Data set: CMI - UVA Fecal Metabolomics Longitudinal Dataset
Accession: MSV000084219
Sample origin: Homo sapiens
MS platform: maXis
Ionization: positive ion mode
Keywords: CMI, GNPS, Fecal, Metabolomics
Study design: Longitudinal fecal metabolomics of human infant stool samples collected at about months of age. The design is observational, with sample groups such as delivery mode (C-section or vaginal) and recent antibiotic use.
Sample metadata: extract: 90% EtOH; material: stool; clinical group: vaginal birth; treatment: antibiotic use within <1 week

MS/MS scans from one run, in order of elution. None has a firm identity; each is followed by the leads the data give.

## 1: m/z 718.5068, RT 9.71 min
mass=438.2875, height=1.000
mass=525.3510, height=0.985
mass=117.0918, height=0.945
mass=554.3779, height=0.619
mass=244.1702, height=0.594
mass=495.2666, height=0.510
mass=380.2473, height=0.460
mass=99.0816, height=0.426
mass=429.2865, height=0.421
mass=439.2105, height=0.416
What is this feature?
By mass alone: 117.0918 C6H13O2+, 99.0816 C6H11O+. Formula: undetermined. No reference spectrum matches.

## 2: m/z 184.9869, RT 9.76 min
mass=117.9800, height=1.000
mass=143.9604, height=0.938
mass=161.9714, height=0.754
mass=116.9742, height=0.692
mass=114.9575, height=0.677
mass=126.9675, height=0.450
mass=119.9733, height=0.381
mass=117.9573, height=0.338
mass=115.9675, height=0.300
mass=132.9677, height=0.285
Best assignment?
Likely inorganic or metal-containing ion. A better scan would help confirm this.

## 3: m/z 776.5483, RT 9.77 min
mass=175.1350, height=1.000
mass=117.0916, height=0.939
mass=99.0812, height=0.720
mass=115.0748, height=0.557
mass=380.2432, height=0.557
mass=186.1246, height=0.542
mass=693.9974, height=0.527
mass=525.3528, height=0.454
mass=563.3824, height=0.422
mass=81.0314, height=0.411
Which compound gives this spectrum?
By mass alone: 99.0812 C6H11O+. Formula: undetermined. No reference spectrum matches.

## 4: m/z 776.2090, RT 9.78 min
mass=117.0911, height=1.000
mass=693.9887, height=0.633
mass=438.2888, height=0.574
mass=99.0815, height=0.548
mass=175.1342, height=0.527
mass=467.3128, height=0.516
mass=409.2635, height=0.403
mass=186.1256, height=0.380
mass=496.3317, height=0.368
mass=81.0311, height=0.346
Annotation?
By mass alone: 99.0815 C6H11O+. Formula: undetermined. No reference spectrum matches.

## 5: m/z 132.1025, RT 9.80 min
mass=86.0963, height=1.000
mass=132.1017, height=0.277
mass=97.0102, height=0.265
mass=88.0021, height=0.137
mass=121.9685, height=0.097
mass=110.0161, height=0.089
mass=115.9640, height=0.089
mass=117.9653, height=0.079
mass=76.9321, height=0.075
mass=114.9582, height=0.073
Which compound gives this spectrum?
Losses from the precursor: CH2O2 to 86.0963. Tentatively Leucine, CC(C)CC(N)C(=O)O or a related isomer (C6H13NO2, [M+H]+). Likely class: Carboxylic acids and derivatives. A better scan would help confirm this.
Ranked candidates for C6H13NO2 [M+H]+: Leucine, CC(C)CC(N)C(=O)O 64% | Isoleucine, CCC(C)C(N)C(=O)O 5% | none of these 31%

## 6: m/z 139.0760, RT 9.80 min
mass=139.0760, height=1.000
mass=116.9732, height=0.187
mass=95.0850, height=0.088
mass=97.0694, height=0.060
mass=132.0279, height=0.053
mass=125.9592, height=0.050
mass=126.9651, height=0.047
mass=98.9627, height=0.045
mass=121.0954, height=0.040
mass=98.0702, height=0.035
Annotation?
Best ion formula, uncertain: C8H11O2+. A better scan would help confirm this.

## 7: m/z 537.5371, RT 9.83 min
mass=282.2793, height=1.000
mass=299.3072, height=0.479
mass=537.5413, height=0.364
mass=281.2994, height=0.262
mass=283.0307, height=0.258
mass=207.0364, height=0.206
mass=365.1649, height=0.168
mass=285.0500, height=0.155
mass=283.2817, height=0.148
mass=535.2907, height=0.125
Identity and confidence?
Best ion formula, uncertain: C34H69N2O2+.

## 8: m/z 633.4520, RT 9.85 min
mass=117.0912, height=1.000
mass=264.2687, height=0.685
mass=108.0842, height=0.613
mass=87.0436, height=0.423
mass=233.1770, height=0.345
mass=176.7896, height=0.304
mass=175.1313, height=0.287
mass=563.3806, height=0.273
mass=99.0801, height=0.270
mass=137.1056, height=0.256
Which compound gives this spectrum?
By mass alone: 87.0436 C4H7O2+. Formula: undetermined. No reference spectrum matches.

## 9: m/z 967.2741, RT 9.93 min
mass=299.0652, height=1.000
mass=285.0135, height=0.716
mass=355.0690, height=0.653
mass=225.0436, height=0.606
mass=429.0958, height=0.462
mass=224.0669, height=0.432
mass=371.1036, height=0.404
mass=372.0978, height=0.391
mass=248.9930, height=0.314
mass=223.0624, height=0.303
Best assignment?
Likely siloxane background ion. A better scan would help confirm this.
